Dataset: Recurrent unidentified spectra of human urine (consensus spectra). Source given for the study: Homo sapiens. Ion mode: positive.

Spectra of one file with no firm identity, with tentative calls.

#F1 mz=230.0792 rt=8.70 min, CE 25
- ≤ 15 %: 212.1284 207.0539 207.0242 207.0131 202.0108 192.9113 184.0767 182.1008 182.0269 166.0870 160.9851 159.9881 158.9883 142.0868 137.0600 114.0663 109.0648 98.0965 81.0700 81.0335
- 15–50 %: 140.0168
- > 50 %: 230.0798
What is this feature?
Low-mass fragments fit 166.0870 C9H12NO2+, 142.0868 C7H12NO2+, 137.0600 C8H9O2+, 114.0663 C4H8N3O+, 109.0648 C7H9O+, 81.0700 C6H9+, 81.0335 C5H5O+.

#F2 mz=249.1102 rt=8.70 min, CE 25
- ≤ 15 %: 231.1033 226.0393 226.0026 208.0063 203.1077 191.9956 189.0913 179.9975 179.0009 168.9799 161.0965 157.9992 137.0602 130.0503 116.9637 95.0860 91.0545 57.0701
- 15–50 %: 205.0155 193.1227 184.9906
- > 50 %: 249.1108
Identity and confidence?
Low-mass fragments fit 137.0602 C8H9O2+, 130.0503 C5H8NO3+, 95.0860 C7H11+, 91.0545 C7H7+, 57.0701 C4H9+.

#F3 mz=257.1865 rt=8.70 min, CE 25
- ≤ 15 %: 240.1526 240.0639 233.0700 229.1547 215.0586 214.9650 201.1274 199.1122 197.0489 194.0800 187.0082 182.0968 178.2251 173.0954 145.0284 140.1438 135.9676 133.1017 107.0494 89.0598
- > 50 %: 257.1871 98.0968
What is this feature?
Tentative composition C13H25N2O3+. (p = 0.54).
Fragment ions: 257.1871 C13H25N2O3+ (precursor); 140.1438 C9H18N+; 133.1017 C10H13+; 107.0494 C7H7O+; 98.0968 C6H12N+

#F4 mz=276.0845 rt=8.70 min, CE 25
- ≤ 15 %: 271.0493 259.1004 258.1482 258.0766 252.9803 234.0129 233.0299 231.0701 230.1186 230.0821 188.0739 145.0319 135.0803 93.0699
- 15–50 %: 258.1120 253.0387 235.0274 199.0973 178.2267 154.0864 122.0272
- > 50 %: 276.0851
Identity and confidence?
The ion is C12H15NNaO5+. This ion alone may not settle the call.

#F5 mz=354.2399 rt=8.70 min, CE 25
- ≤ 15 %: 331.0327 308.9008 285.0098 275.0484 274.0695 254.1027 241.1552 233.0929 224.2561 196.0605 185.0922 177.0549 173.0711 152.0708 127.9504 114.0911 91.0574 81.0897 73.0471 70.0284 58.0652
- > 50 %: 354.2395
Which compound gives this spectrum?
Tentative composition C18H32N3O4+. This scan alone may not settle the call.

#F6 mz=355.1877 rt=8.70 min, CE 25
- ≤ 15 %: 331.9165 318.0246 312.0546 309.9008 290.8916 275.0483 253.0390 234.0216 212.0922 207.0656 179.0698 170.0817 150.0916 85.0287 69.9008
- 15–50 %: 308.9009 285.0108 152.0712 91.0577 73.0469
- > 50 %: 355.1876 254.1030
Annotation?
Low-mass fragments fit 170.0817 C8H12NO3+, 152.0712 C8H10NO2+, 150.0916 C9H12NO+, 85.0287 C4H5O2+.

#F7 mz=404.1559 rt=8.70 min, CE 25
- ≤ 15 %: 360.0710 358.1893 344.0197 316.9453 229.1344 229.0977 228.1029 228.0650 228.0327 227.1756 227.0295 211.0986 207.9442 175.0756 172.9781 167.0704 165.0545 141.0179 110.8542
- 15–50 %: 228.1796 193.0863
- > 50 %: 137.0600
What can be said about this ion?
Likely formula C17H22O10 ([M+NH4]+, ion C17H26NO10+). This scan alone may not settle the call. (p = 0.92).
Fragment ions: 228.1029 C14H14NO2+; 193.0863 C11H13O3+; 175.0756 C11H11O2+; 167.0704 C9H11O3+; 165.0545 C9H9O3+; 137.0600 C8H9O2+

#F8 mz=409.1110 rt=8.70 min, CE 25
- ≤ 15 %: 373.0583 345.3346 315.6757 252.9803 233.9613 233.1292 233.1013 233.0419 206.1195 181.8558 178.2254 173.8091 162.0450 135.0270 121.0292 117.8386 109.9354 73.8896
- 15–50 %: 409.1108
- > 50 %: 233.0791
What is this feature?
Tentative composition C17H22NaO10+. (p = 0.80).
Fragment ions: 409.1108 C17H22NaO10+ (precursor); 233.0791 C11H14NaO4+

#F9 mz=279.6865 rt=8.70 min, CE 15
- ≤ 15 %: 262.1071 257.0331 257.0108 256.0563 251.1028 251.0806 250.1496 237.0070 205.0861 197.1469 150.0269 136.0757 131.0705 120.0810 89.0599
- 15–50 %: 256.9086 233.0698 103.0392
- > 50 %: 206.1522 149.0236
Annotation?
Not annotated.

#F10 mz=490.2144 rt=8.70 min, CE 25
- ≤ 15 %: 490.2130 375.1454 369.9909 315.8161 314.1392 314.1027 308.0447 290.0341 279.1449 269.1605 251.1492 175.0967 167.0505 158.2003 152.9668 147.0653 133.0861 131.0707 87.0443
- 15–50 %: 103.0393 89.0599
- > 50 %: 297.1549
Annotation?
Low-mass fragments fit 147.0653 C6H11O4+, 133.0861 C6H13O3+, 131.0707 C6H11O3+, 103.0393 C4H7O3+, 89.0599 C4H9O2+, 87.0443 C4H7O2+. Ranked ion formulas (unconfirmed): C18H36NO14+ (64% of fragment height).

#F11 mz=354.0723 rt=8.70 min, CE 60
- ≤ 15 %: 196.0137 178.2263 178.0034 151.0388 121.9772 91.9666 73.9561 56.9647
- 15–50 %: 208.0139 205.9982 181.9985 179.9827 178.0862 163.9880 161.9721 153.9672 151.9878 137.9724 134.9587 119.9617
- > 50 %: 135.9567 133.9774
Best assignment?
Precursor loses C6H10O4 to 208.0139. Low-mass fragments fit 151.0388 C8H7O3+.

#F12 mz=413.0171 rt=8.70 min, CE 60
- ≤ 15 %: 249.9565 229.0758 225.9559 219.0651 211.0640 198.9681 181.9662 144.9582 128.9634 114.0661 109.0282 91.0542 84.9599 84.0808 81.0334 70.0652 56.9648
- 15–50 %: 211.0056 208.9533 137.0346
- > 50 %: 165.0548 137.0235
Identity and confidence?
Low-mass fragments fit 114.0661 C4H8N3O+, 109.0282 C6H5O2+, 91.0542 C7H7+, 81.0334 C5H5O+, 70.0652 C4H8N+. Ranked ion formulas (unconfirmed): C10H14N4O10PS+ (90% of fragment height).

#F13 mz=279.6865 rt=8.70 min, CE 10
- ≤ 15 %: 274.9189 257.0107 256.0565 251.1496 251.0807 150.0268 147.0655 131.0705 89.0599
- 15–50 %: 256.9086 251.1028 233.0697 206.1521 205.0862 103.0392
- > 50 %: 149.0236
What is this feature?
No annotation.

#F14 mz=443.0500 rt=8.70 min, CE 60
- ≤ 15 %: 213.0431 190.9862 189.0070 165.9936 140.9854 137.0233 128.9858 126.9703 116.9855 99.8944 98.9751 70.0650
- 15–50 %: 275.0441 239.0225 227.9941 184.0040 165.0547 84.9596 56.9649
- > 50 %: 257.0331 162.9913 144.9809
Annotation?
Reads as metal adduct ion. (p = 0.76)

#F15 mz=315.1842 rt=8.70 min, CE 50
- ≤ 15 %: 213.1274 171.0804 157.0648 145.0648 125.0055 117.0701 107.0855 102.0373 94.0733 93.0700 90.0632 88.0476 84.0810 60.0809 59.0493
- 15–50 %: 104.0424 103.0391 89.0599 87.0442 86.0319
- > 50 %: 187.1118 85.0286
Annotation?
Low-mass fragments fit 117.0701 C9H9+, 107.0855 C8H11+, 103.0391 C4H7O3+, 93.0700 C7H9+, 89.0599 C4H9O2+, 87.0442 C4H7O2+, 85.0286 C4H5O2+, 84.0810 C5H10N+, 60.0809 C3H10N+, 59.0493 C3H7O+.

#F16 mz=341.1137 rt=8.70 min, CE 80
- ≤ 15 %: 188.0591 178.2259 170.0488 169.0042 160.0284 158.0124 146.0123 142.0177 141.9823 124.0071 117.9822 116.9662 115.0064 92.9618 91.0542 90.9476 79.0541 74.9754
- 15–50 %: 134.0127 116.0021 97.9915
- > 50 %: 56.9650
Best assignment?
Reads as calcium adduct ion (CaC12H21N4O5+). (p = 0.51)

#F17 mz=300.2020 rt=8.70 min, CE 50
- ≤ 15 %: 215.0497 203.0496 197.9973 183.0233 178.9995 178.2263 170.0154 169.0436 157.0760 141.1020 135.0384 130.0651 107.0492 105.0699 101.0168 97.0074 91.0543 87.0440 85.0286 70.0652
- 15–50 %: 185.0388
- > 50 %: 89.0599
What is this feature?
Tentatively Hexaethylene glycol, OCCOCCOCCOCCOCCOCCO (C12H26O7, [M+NH4]+). Likely class: Organooxygen compounds. (p = 0.62).
Fragment ions: 91.0543 C7H7+; 89.0599 C4H9O2+; 87.0440 C4H7O2+; 85.0286 C4H5O2+
Ranked candidates for C12H26O7 [M+NH4]+: Hexaethylene glycol, OCCOCCOCCOCCOCCOCCO (0.62); none of these (0.38)

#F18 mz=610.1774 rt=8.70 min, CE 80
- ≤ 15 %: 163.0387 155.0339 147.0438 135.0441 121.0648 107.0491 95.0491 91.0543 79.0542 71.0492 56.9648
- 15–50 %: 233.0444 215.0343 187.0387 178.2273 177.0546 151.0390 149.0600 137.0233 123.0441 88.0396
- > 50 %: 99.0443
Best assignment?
Tentative composition C27H32NO15+. (p = 0.79).
Fragment ions: 233.0444 C12H9O5+; 215.0343 C12H7O4+; 187.0387 C11H7O3+; 177.0546 C10H9O3+; 163.0387 C9H7O3+; 155.0339 C7H7O4+; 151.0390 C8H7O3+; 149.0600 C9H9O2+; 147.0438 C9H7O2+; 137.0233 C7H5O3+; 135.0441 C8H7O2+; 123.0441 C7H7O2+; 121.0648 C8H9O+; 107.0491 C7H7O+; 99.0443 C5H7O2+; 95.0491 C6H7O+; 91.0543 C7H7+; 88.0396 C3H6NO2+; 79.0542 C6H7+; 71.0492 C4H7O+

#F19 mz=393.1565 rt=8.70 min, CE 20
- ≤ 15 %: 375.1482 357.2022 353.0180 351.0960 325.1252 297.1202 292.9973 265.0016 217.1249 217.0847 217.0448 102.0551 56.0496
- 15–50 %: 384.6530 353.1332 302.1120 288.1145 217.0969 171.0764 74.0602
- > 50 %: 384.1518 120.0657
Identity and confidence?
Low-mass fragments fit 171.0764 C7H11N2O3+, 120.0657 C4H10NO3+, 102.0551 C4H8NO2+, 74.0602 C3H8NO+, 56.0496 C3H6N+.

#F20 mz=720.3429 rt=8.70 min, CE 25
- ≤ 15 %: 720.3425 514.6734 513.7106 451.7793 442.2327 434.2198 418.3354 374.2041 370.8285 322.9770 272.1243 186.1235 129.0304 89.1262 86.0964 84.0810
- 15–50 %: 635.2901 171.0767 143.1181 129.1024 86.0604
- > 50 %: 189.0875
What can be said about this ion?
Low-mass fragments fit 171.0767 C7H11N2O3+, 143.1181 C7H15N2O+, 129.1024 C6H13N2O+, 86.0964 C5H12N+, 86.0604 C4H8NO+, 84.0810 C5H10N+.

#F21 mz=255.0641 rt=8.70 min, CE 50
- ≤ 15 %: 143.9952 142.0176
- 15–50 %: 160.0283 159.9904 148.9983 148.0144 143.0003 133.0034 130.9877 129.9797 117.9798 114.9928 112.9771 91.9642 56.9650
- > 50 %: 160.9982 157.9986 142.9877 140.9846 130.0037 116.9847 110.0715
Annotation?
Low-mass fragments fit 110.0715 C5H8N3+.

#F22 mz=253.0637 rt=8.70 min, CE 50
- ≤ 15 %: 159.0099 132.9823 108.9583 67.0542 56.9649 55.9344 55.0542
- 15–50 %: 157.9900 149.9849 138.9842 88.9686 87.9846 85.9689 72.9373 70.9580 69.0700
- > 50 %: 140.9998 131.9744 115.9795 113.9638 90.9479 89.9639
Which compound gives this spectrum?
Reads as iron adduct ion (FeC10H17N2O2+). (p = 0.91)
